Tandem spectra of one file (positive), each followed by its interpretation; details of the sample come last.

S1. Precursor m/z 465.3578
465.360: 999 <C28H49O5+ (precursor)>
447.346: 358 <C28H47O4+ (H2O lost)>
429.337: 219 <C28H45O3+ (2 H2O lost)>
411.324: 152 <C28H43O2+ (3 H2O lost)>
393.329: 74
385.287: 65
401.332: 64
361.237: 48
387.323: 42
299.229: 39
419.356: 37
88.114: 34
247.186: 30
279.233: 27 <C18H31O2+>
404.996: 26
89.120: 24
401.359: 23
405.356: 21
405.230: 17
305.255: 17
147.120: 15
319.212: 15
309.222: 15
129.067: 14
289.261: 14
249.145: 13
237.186: 13
421.125: 13
ID: Tentative composition C28H49O5+. Confidence 0.56. RT 0.9 min.

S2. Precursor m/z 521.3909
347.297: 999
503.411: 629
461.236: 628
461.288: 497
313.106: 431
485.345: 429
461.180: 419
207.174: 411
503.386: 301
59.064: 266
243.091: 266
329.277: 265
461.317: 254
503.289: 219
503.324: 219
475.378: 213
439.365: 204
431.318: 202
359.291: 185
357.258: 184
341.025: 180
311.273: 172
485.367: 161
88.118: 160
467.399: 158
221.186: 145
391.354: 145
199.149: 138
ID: Unassigned. RT 0.9 min.

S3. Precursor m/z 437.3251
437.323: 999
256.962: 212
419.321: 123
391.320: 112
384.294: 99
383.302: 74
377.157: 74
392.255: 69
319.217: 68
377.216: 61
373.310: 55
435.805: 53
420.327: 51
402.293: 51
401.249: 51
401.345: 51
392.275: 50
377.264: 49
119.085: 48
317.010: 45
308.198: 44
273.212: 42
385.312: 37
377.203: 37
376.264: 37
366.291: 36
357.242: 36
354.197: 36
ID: Precursor loses CH2O2 to 391.320, CH2O2 + H2O to 373.310. Small ions: 119.085 C9H11+. RT 0.9 min.

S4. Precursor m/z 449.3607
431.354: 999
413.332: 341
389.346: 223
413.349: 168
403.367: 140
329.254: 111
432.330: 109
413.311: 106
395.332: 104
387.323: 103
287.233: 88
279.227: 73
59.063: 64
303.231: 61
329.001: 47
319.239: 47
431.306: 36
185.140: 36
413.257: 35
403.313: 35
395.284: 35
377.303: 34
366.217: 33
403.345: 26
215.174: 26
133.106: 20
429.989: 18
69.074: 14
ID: Ion C28H49O4+, likely [M+H]+ of C28H48O4; structure open. RT 0.9 min.

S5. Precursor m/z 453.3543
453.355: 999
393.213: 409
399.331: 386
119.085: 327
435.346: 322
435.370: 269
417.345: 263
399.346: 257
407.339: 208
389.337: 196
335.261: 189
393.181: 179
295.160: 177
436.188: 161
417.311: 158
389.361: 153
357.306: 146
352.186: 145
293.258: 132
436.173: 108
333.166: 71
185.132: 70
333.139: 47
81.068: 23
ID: Precursor loses H2O to 435.346. Small ions: 119.085 C9H11+. RT 0.9 min.

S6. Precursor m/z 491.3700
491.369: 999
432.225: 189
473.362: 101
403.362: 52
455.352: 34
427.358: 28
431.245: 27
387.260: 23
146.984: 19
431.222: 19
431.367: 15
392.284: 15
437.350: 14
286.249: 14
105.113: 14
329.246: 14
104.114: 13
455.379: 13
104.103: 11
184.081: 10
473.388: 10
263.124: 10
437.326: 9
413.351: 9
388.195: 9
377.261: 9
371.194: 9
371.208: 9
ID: Precursor loses H2O to 473.362, 2 H2O to 455.352, CH2O2 + H2O to 427.358. Small ions: 105.113 C3H13N4+. RT 1.0 min.

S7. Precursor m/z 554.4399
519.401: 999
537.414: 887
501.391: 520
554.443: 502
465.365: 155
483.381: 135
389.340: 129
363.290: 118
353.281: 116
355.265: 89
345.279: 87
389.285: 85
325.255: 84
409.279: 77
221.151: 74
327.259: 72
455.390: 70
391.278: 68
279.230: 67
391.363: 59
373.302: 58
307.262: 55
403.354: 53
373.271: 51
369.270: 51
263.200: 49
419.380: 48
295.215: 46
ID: Tentative composition C32H60NO6+. This ion alone may not settle the call. RT 1.0 min.

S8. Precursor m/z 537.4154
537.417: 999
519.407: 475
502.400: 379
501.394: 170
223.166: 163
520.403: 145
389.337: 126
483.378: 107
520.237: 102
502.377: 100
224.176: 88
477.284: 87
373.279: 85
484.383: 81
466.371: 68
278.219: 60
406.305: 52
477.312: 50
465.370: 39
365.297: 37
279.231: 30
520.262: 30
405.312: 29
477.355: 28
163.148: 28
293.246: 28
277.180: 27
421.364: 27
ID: Precursor loses H2O to 519.407. Small ions: 163.148 C12H19+. RT 1.1 min.

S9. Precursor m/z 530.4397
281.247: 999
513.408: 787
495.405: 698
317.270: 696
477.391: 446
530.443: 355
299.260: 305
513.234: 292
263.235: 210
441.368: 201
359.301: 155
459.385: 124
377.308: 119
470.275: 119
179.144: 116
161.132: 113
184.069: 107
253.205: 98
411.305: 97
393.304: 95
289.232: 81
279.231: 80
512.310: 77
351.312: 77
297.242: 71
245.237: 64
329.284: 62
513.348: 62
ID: Precursor loses H2O + NH3 to 495.405. Small ions: 161.132 C12H17+. RT 1.1 min.

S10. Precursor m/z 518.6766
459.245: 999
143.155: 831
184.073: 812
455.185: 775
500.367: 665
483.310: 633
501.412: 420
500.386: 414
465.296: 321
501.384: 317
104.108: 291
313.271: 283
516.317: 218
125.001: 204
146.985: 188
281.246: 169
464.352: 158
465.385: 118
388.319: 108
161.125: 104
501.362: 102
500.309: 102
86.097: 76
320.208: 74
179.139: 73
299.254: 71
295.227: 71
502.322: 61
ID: Small ions: 143.155 C8H19N2+, 86.097 C5H12N+. RT 1.3 min.

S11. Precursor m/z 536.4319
501.392: 999 <C32H53O4+ (H2O + NH3 lost)>
519.403: 552 <C32H55O5+ (NH3 lost)>
465.371: 304 <C32H49O2+ (H9NO3 lost)>
477.223: 247
483.383: 223 <C32H51O3+ (2 H2O + NH3 lost)>
405.297: 95
369.278: 73
447.361: 70 <C32H47O+ (H11NO4 lost)>
403.357: 63 <C27H47O2+>
403.284: 50
419.314: 49 <C26H43O4+>
277.221: 37
455.385: 37
367.265: 36
518.391: 32
389.342: 31
478.198: 29
387.292: 27
476.169: 27
345.280: 26
417.299: 26
223.174: 25
164.952: 25
355.258: 23
281.051: 22
357.277: 22
279.232: 22
385.321: 21
ID: Ion C32H58NO5+, likely [M+NH4]+ of C32H54O5; structure open. Confidence 0.76. RT 1.4 min.

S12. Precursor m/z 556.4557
521.419: 999 <C32H57O5+ (H2O + NH3 lost)>
503.409: 340 <C32H55O4+ (2 H2O + NH3 lost)>
539.430: 337 <C32H59O6+ (NH3 lost)>
498.342: 142
391.358: 106 <C26H47O2+>
485.400: 74 <C32H53O3+ (H9NO3 lost)>
467.389: 73 <C32H51O2+ (H11NO4 lost)>
379.286: 59
343.262: 55
405.373: 55 <C27H49O2+>
375.362: 41 <C26H47O+>
223.169: 35
457.401: 31
184.073: 28
497.342: 27
393.371: 27
361.274: 25
279.234: 23
371.228: 21
263.234: 17
185.078: 15
425.329: 15
315.254: 14
205.162: 13
245.227: 13
281.249: 12
345.274: 12
297.242: 12
ID: Tentative composition C32H62NO6+. Confidence 0.59. RT 1.5 min.
Candidates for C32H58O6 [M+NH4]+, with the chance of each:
34% 13,20-dioxodotriacontanedioic acid, O=C(O)CCCCCCCCCCCC(=O)CCCCCCC(=O)CCCCCCCCCCCC(=O)O
66% none of these

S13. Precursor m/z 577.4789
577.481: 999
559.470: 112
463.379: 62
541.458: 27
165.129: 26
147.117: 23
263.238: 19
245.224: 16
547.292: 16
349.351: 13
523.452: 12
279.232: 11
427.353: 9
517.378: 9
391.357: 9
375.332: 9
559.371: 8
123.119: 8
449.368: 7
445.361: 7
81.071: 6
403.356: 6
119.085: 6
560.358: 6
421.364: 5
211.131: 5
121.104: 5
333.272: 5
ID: Precursor loses H2O to 559.470, 2 H2O to 541.458, 3 H2O to 523.452. Small ions: 165.129 C11H17O+, 147.117 C11H15+, 119.085 C9H11+, 81.071 C6H9+. Ranked ion formulas (unconfirmed): C34H66NaO5+ 0.20. RT 1.7 min.

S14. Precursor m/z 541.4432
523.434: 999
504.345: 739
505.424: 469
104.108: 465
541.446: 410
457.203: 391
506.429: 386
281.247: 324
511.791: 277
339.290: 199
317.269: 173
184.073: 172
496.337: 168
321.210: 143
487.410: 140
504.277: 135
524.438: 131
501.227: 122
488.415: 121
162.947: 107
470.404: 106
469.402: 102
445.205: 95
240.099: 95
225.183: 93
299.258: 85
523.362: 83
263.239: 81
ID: Tentative composition C32H61O6+. RT 1.7 min.

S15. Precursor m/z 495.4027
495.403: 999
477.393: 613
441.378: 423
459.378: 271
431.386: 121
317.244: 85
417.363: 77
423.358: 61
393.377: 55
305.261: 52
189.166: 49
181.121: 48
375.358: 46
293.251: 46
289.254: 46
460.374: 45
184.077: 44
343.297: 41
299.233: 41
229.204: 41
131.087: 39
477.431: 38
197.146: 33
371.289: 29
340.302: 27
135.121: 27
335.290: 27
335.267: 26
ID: Precursor loses H2O to 477.393. Small ions: 131.087 C10H11+. RT 1.8 min.

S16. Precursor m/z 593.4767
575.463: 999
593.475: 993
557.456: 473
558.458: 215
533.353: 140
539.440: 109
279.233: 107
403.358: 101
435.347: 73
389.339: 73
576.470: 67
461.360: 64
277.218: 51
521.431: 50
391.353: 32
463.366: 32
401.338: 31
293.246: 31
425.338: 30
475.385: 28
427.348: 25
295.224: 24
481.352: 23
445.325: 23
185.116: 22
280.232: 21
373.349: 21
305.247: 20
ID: Tentative composition C36H65O6+. This ion alone may not settle the call. RT 1.8 min.

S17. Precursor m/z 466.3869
403.356: 999 <C27H47O2+ (CH5NO2 lost)>
413.339: 750
431.352: 748 <C28H47O3+ (H2O + NH3 lost)>
449.362: 677 <C28H49O4+ (NH3 lost)>
466.389: 472 <C28H52NO4+ (precursor)>
389.343: 188 <C26H45O2+ (C2H7NO2 lost)>
279.233: 116 <C18H31O2+>
395.331: 71 <C28H43O+ (H9NO3 lost)>
385.349: 45 <C27H45O+ (CH7NO3 lost)>
319.265: 35
333.276: 33
301.250: 32
305.247: 31
371.328: 30
291.234: 29
287.236: 24
271.246: 23
205.157: 23
367.339: 23
95.087: 21
175.144: 21
329.249: 20
243.214: 19
177.164: 19
173.130: 18
135.118: 18
147.115: 18
263.198: 18
ID: Tentatively the lipid FA 28:4;O2 (C28H48O4, [M+NH4]+). Confidence 0.59. RT 1.9 min.

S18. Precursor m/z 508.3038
367.285: 999 <C22H39O4+>
508.307: 428 <C24H47NO8P+ (precursor)>
251.199: 19
473.394: 17
149.134: 15
184.072: 15
308.302: 15
135.113: 14
490.330: 13
83.087: 13
472.429: 12
366.113: 11
491.396: 11
ID: Tentative composition C24H47NO8P+. This ion alone may not settle the call. Confidence 0.53. RT 1.9 min.

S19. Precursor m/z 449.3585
449.362: 999 <C28H49O4+ (precursor)>
431.354: 420 <C28H47O3+ (H2O lost)>
403.355: 337 <C27H47O2+ (CH2O2 lost)>
413.339: 332
389.342: 94 <C26H45O2+ (C2H4O2 lost)>
59.062: 36
395.326: 34
149.132: 28 <C11H17+>
333.253: 21
177.173: 20
390.275: 15
385.363: 15
157.100: 14
319.246: 14
291.224: 13
209.153: 11
371.328: 11
147.109: 9
59.073: 9
389.220: 8
241.196: 6
228.191: 6
ID: Tentative composition C28H49O4+. This ion alone may not settle the call. Confidence 0.55. RT 1.9 min.

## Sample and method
Run type: pooled QC
Study: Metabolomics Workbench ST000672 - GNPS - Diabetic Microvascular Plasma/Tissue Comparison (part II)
